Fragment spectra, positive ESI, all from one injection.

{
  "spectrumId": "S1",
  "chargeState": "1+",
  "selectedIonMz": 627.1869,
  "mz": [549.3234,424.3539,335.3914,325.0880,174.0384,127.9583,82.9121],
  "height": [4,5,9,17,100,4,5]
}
Candidate ion formulas, none certain: C31H30F3N4O5S+, score 0.12. tR 113 s.

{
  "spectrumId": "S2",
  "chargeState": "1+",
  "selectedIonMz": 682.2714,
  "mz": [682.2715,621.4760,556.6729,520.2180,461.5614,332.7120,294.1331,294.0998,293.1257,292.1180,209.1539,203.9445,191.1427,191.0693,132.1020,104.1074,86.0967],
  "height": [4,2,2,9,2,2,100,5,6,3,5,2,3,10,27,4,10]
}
By mass alone: 132.1020 C6H14NO2+, 86.0967 C5H12N+. tR 116 s.

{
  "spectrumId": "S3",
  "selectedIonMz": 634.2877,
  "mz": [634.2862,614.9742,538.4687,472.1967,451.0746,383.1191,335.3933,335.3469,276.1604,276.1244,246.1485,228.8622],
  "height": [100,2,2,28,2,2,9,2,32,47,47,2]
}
Candidate ion formulas, none certain: C32H44NO12+, score 0.15. tR 117 s.

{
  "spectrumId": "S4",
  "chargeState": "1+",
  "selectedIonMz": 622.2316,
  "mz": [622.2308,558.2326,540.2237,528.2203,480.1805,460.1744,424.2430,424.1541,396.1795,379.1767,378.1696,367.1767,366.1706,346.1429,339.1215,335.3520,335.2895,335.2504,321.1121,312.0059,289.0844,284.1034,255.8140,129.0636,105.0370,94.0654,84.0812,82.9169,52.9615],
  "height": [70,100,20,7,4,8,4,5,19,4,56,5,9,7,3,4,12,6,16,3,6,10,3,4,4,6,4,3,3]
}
Candidate ion formulas, none certain: C30H40NO11S+, score 0.57. Under C30H40NO11S+: peaks explained: 558.2326 C29H36NO10+, 540.2237 C29H34NO9+, 460.1744 C27H26NO6+, 424.1541 C27H22NO4+, 379.1767 C20H27O7+, 378.1696 C23H24NO4+, 367.1767 C19H27O7+, 366.1706 C22H24NO4+, 346.1429 C22H20NO3+, 321.1121 C20H17O4+, 94.0654 C6H8N+, 84.0812 C5H10N+. tR 209 s.

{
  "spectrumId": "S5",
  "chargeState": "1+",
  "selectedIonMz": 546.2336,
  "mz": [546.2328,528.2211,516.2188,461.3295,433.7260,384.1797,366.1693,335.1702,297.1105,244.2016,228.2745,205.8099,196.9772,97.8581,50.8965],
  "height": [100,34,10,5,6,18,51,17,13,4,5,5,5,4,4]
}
Candidate ion formulas, none certain: C26H37NNaO10+, score 0.31. Precursor loses C6H10O5 to 384.1797, C6H12O6 to 366.1693. tR 217 s.

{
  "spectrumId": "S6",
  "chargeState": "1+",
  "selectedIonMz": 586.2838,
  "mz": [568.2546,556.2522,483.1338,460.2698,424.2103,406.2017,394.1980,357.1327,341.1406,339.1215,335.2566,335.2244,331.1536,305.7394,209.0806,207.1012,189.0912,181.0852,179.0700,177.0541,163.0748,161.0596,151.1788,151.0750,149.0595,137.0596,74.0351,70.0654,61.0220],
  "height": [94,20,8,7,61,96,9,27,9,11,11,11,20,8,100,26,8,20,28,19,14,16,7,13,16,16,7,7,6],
  "ann": ["C28H40O12+•","C27H40O12+•","","C26H38NO6+","","C25H28NO4+","","","","","","","C19H23O5+","","C11H13O4+","C12H15O3+","C12H13O2+","C10H13O3+","C10H11O3+","C10H9O3+","C10H11O2+","C10H9O2+","","C9H11O2+","C9H9O2+","C8H9O2+","","",""]
}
Ion formula C28H44NO12+; adduct and structure open. A better scan would help confirm this. (p = 0.91). tR 233 s.

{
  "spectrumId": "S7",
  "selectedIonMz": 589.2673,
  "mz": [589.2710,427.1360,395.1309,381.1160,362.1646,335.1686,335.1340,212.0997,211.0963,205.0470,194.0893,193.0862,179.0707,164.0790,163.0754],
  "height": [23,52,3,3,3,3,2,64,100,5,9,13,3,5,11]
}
Likely formula C27H38O13 ([M+NH4]+, ion C27H42NO13+). What was isolated is the M+1 isotope of that ion. (p = 0.86). tR 248 s.

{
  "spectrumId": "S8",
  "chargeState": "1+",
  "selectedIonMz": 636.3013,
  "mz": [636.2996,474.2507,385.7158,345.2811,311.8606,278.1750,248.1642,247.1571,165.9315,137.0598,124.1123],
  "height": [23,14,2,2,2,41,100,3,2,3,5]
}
Candidate ion formulas, none certain: C32H46NO12+, score 0.45; C27H51NNaO12S+, score 0.32. Precursor loses C6H10O5 to 474.2507. tR 250 s.

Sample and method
Organism: Matricaria chamomilla var. recutita
Instrument: Orbitrap Fusion
Study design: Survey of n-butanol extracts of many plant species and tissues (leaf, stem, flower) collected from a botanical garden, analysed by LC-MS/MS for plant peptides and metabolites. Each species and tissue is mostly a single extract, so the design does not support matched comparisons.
Setting: botanical garden, adult live plants
Material: leaf
Dataset: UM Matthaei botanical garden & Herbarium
Keywords: Plant peptides
Repository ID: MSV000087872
